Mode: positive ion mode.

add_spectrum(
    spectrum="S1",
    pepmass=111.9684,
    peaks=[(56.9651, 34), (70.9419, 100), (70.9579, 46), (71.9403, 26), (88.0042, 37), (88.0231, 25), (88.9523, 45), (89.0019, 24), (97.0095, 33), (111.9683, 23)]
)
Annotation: Unknown. Elutes at 13.9 min.

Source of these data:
Organism listed for the study: Mammalia
Instrument: Q Exactive
Preparation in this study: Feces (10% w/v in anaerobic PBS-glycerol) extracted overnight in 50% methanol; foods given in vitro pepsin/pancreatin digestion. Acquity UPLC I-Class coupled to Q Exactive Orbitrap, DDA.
Material: in vitro digested food
Extract: 50% methanol
Method: LC-MS/MS, Q Exactive, DDA
Data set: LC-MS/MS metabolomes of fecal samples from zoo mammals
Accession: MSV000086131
